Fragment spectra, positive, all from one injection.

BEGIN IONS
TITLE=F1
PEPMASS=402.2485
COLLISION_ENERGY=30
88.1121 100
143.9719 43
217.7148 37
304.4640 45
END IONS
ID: Best ion formula, uncertain: C20H36NO7+. This scan alone may not settle the call. Much of the strong signal is not assigned to this ion. The spectrum may be mixed. Retention 2.6 min.

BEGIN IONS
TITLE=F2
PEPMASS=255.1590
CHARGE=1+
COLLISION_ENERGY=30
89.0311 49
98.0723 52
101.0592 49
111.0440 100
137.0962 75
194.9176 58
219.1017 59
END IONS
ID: Best ion formula, uncertain: C14H23O4+. The spectrum may be mixed. Retention 2.6 min.
Annotated peaks: 137.0962: C9H13O+ (loss of C5H10O3); 111.0440: C6H7O2+ (loss of C8H16O2); 101.0592: C5H9O2+ (loss of C9H14O2)

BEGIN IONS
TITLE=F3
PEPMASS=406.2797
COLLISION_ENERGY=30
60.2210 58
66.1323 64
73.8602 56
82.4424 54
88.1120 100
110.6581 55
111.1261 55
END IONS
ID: Best ion formula, uncertain: C20H40NO7+. This ion alone may not settle the call. Much of the strong signal is not assigned to this ion. The spectrum may be mixed. Retention 2.6 min.

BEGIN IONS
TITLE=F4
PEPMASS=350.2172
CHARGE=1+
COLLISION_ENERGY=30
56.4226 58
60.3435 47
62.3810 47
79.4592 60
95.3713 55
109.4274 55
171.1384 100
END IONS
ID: Best ion formula, uncertain: C16H32NO7+. This scan alone may not settle the call. Much of the strong signal is not assigned to this ion. Retention 2.6 min.

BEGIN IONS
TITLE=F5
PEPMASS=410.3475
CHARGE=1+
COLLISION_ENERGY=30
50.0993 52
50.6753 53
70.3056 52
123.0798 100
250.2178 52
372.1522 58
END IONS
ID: The ion is C21H48NO6+. This scan alone may not settle the call. Much of the strong signal is not assigned to this ion. The spectrum may be mixed. Retention 2.6 min.

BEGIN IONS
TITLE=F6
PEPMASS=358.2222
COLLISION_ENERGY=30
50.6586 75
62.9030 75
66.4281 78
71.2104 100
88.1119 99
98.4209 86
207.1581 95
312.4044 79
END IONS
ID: Best ion formula, uncertain: C18H32NO6+. Much of the strong signal is not assigned to this ion. The spectrum may be mixed. Retention 2.6 min.

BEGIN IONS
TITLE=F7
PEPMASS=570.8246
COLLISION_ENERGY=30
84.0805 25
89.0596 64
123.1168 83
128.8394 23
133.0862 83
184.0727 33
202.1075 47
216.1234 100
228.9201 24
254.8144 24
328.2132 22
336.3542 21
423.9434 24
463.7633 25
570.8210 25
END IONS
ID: By mass alone: 123.1168 C9H15+, 89.0596 C4H9O2+, 84.0805 C5H10N+. Often a marker: 89.0596 (polyethylene glycol unit), 84.0805 (lysine or pipecolate immonium); isomers are possible. Formula: undetermined. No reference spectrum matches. The spectrum may be mixed. Retention 2.6 min.

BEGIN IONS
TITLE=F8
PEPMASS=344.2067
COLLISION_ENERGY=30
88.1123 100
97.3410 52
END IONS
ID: Best ion formula, uncertain: C17H30NO6+. This ion alone may not settle the call. The spectrum may be mixed. Retention 2.6 min.
Annotated peaks: 88.1123: C5H14N+

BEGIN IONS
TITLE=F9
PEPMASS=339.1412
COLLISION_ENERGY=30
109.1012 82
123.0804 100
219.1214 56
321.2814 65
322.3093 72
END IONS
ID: C15H24NaO7+; most likely C15H24O7 as [M+Na]+. No structure assigned. This ion alone may not settle the call. The spectrum may be mixed. Retention 2.6 min.
Annotated peaks: 219.1214: C10H19O5+ (loss of C5H5NaO2); 123.0804: C8H11O+; 109.1012: C8H13+

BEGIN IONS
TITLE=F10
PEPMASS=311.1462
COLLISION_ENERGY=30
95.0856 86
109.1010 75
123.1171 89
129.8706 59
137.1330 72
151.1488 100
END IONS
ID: Best ion formula, uncertain: C14H24NaO6+. This ion alone may not settle the call. The spectrum may be mixed. Retention 2.6 min.
Annotated peaks: 151.1488: C11H19+ (loss of C3H5NaO6); 137.1330: C10H17+ (loss of C4H7NaO6); 123.1171: C9H15+ (loss of C5H9NaO6); 109.1010: C8H13+; 95.0856: C7H11+

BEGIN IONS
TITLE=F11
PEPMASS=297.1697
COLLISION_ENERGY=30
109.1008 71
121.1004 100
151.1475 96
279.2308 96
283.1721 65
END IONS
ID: Best ion formula, uncertain: C16H25O5+. This spectrum alone may not be enough to confirm it. The spectrum may be mixed. Retention 2.6 min.
Annotated peaks: 151.1475: C11H19+ (loss of C5H6O5); 121.1004: C9H13+ (loss of C7H12O5); 109.1008: C8H13+ (loss of C8H12O5)

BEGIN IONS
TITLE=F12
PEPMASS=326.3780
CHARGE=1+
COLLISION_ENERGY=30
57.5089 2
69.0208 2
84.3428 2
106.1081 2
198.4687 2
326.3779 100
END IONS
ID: Best ion formula, uncertain: C22H48N+. This scan alone may not settle the call. Retention 2.6 min.

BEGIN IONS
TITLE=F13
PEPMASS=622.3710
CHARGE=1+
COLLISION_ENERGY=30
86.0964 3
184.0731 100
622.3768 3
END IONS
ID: A weak lead: PC 22:2;O2, C30H56NO10P, [M+H]+. Retention 2.6 min.
Annotated peaks: 622.3768: C30H57NO10P+ precursor; 184.0731: C5H15NO4P+

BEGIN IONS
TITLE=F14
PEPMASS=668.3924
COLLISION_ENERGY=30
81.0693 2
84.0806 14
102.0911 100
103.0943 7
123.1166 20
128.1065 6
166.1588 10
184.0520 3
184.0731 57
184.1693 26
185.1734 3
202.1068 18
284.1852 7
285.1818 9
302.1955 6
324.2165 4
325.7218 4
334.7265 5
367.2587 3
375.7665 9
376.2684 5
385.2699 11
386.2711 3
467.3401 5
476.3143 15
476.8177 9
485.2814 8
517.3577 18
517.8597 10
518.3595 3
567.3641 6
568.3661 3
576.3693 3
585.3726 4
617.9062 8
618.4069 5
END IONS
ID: By mass alone: 166.1588 C11H20N+, 128.1065 C7H14NO+, 123.1166 C9H15+, 102.0911 C5H12NO+, 84.0806 C5H10N+. Formula: undetermined. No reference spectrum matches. The spectrum may be mixed. Retention 2.6 min.

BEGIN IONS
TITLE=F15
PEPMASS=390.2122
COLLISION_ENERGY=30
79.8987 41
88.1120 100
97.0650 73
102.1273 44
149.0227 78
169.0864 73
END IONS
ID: Best ion formula, uncertain: C18H32NO8+. This scan alone may not settle the call. The spectrum may be mixed. Retention 2.6 min.
Annotated peaks: 169.0864: C9H13O3+; 149.0227: C8H5O3+; 102.1273: C6H16N+; 97.0650: C6H9O+; 88.1120: C5H14N+

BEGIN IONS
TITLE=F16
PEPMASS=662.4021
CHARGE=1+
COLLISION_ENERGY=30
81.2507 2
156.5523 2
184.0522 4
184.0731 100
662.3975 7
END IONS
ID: C33H61NO10P+; most likely C33H60NO10P as [M+H]+. No structure assigned. Likely class: Glycerophospholipids. This scan alone may not settle the call. Retention 2.6 min.
Annotated peaks: 662.3975: C33H61NO10P+ precursor; 184.0731: C5H15NO4P+

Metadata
Sample origin: Caenorhabditis elegans
Mass spectrometer: Thermo Orbitrap ID-X Tribrid
Study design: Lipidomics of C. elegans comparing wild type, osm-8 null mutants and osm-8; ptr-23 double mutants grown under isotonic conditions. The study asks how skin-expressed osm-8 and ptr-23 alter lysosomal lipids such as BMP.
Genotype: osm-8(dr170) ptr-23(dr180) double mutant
Time: day 1 adult
Medium: NGM plates with OP50, 51 mM NaCl
Method: positive mode lipidomics, C18
Material: whole worms (day 1 adults)
Study: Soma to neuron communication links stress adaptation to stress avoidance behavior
